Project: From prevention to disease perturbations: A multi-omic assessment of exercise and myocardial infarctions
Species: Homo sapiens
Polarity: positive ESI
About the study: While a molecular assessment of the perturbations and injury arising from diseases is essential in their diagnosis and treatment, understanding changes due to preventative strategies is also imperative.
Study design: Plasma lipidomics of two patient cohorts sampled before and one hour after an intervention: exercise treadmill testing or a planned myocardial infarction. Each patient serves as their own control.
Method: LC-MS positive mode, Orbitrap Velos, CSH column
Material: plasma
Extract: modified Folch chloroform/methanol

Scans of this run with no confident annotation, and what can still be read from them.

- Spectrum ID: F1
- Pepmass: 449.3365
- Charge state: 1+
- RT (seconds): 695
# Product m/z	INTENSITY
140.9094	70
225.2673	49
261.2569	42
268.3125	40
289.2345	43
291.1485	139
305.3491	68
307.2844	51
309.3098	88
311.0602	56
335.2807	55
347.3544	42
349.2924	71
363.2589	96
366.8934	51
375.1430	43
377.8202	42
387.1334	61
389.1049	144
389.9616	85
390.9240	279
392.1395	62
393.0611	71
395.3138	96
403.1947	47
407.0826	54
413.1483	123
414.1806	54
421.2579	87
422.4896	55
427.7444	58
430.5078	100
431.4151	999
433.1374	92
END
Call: Tentative composition C26H45N2O4+. This scan alone may not settle the call. Much of the strong signal is not assigned to this ion.

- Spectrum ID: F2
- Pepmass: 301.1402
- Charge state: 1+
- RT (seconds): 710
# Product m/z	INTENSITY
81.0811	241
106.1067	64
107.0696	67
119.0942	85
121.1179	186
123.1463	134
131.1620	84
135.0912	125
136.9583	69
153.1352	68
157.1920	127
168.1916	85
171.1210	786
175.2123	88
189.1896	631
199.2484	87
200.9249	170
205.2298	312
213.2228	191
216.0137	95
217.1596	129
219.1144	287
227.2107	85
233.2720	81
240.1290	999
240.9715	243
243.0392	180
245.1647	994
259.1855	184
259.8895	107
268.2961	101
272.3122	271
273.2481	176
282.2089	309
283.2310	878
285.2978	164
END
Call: Composition C16H22NaO4+; not identified further. This scan alone may not settle the call.

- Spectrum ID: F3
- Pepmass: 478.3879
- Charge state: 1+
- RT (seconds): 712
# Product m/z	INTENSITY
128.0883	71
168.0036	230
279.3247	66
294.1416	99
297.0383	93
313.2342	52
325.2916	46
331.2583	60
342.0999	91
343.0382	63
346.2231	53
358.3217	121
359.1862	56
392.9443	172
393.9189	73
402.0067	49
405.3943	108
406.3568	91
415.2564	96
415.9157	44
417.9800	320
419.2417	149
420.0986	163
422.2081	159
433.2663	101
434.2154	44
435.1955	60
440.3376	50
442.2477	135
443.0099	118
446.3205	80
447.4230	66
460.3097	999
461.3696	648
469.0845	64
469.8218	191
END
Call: Tentative composition C29H52NO4+. Much of the strong signal is not assigned to this ion.

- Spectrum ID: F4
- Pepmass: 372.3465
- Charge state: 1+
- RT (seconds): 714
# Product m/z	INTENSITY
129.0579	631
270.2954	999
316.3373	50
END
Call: Tentative composition C22H46NO3+. This scan alone may not settle the call.

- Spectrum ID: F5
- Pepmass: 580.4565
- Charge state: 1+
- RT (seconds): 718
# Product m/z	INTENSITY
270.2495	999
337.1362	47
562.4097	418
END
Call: Tentative composition C34H62NO6+. This scan alone may not settle the call. Much of the strong signal is not assigned to this ion.

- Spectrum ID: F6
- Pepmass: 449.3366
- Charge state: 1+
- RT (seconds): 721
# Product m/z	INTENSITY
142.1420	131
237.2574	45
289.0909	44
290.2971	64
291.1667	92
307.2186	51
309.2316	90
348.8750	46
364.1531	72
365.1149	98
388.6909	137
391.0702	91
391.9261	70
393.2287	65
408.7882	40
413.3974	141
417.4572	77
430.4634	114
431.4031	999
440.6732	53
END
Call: Tentative composition C26H45N2O4+. This scan alone may not settle the call. Much of the strong signal is not assigned to this ion.

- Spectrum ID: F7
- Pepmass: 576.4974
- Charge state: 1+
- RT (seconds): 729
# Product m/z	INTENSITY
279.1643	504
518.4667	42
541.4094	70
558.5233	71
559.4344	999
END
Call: Tentative composition C36H66NO4+. This scan alone may not settle the call. Much of the strong signal is not assigned to this ion.

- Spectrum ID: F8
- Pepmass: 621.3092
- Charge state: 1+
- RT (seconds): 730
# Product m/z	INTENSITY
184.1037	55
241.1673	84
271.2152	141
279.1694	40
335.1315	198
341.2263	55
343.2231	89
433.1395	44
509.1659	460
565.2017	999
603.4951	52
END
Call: Composition C33H51O7P2+; not identified further. This scan alone may not settle the call. Much of the strong signal is not assigned to this ion.
